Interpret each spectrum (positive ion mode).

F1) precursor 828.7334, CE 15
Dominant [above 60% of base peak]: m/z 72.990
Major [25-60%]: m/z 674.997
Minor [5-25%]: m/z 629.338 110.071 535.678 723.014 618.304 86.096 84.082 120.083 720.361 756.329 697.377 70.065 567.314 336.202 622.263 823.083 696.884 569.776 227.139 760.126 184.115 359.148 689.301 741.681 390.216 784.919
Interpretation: No confident match or formula. The spectrum may be mixed. It comes off at 7.0 min.

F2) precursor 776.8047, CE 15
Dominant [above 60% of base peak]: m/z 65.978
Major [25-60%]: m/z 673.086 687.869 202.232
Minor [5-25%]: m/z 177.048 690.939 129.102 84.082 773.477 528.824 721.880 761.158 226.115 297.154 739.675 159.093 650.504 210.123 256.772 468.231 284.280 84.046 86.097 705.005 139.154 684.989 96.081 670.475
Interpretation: No annotation. The spectrum may be mixed. It comes off at 7.0 min.

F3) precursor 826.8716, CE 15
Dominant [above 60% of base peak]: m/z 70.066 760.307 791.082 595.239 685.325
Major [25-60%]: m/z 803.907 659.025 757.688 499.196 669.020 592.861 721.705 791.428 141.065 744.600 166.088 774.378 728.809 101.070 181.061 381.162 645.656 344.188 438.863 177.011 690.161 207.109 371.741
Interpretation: Not annotated. The spectrum may be mixed. It comes off at 7.1 min.

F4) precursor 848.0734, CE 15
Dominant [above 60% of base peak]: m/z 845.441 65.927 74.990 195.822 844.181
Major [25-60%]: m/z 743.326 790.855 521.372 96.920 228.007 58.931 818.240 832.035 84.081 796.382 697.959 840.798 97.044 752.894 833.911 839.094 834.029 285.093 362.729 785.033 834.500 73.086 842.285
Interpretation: Not annotated. The spectrum may be mixed. It comes off at 7.2 min.

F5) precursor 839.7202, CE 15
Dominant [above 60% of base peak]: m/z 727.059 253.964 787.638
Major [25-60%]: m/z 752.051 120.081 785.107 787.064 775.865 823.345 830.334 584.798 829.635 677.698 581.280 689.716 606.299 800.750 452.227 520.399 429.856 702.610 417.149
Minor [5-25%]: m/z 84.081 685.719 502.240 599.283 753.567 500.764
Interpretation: Unknown. The spectrum may be mixed. It comes off at 7.2 min.

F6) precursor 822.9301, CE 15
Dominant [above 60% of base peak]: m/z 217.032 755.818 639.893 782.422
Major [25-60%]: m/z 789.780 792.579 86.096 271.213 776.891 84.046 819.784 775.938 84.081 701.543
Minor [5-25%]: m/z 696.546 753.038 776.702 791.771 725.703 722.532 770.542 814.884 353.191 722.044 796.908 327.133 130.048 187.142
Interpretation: Unassigned. The spectrum may be mixed. It comes off at 7.3 min.

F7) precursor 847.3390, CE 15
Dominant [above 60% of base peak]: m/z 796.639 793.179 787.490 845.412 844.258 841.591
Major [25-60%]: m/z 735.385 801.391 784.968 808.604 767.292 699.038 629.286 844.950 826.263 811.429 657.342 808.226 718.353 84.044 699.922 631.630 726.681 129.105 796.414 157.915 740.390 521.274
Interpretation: Unknown. The spectrum may be mixed. It comes off at 7.6 min.

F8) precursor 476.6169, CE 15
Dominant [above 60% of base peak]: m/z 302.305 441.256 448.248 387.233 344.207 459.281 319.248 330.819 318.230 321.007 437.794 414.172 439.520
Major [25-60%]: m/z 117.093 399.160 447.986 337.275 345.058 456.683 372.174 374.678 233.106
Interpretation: Reads as multiply charged ion. Another ion of the same compound would help confirm this. Confidence 0.90. The spectrum may be mixed. It comes off at 8.0 min.

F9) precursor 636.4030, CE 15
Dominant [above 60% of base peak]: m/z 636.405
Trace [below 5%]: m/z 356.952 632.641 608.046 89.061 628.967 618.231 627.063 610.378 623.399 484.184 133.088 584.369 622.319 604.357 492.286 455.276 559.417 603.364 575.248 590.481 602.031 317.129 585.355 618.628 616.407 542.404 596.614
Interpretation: Reads as multiply charged ion. Another ion of the same compound would help confirm this. Confidence 0.90. The spectrum may be mixed. It comes off at 8.8 min.

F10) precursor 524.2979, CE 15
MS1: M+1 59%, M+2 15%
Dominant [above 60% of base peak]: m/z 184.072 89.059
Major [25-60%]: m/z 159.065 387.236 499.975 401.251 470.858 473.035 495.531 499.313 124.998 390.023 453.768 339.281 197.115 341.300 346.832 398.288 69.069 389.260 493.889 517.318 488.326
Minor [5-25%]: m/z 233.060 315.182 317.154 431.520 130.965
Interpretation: Precursor loses HCl to 488.326. It comes off at 9.0 min.

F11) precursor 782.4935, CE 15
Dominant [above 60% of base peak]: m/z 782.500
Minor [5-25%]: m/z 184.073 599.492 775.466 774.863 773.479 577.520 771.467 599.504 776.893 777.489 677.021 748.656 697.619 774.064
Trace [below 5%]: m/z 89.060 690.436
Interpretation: Reads as multiply charged ion. Another ion of the same compound would help confirm this. Confidence 0.90. The spectrum may be mixed. It comes off at 9.5 min.

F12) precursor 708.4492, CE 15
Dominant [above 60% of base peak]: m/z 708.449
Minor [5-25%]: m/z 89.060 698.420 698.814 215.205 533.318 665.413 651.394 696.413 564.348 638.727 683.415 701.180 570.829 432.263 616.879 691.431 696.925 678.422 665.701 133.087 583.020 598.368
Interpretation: Reads as multiply charged ion. Another ion of the same compound would help confirm this. Confidence 0.90. The spectrum may be mixed. It comes off at 9.5 min.

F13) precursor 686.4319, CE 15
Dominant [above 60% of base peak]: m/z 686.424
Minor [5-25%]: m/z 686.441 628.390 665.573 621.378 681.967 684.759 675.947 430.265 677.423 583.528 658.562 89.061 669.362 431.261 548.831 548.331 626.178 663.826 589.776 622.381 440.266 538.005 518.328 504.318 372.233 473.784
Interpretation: Reads as multiply charged ion. Another ion of the same compound would help confirm this. Confidence 0.90. The spectrum may be mixed. It comes off at 9.9 min.

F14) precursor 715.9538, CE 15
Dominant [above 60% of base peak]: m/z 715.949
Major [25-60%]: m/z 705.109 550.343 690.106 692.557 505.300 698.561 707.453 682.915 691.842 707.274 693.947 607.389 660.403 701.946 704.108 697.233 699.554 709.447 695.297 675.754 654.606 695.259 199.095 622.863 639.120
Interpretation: Reads as multiply charged ion. Another ion of the same compound would help confirm this. Confidence 0.90. The spectrum may be mixed. It comes off at 10.1 min.

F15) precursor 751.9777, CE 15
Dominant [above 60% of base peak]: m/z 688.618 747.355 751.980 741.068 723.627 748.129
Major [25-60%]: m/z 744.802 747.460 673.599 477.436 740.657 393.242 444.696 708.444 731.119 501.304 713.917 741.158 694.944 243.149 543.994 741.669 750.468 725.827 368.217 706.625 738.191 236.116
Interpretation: Reads as multiply charged ion. Another ion of the same compound would help confirm this. Confidence 0.90. The spectrum may be mixed. It comes off at 11.0 min.

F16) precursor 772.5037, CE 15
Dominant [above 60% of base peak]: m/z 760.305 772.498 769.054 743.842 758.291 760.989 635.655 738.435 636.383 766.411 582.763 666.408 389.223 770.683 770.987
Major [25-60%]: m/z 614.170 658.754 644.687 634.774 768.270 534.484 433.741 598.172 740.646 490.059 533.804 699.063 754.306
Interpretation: Best ion formula, uncertain: C41H75NO10P+. A better scan would help confirm this. The spectrum may be mixed. It comes off at 11.3 min.

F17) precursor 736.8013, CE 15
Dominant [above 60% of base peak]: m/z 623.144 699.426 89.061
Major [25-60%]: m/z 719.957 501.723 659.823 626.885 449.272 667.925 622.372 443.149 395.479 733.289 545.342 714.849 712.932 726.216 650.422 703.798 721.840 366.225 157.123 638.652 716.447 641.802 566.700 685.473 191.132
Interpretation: Unassigned. The spectrum may be mixed. It comes off at 11.7 min.

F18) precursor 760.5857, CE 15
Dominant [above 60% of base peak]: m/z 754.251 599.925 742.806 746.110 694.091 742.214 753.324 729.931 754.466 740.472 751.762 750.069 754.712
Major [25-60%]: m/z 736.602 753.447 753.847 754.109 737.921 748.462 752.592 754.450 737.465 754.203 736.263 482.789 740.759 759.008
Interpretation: Composition C42H83NO8P+; not identified further. A better scan would help confirm this. The spectrum may be mixed. It comes off at 13.3 min.

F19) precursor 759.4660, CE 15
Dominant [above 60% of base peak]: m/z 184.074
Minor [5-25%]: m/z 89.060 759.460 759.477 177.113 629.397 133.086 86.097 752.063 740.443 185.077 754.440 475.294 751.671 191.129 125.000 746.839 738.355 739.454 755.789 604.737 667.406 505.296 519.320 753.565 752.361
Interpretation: Unassigned. The spectrum may be mixed. It comes off at 13.4 min.

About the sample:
Mass spectrometer: Waters SYNAPT G2-S
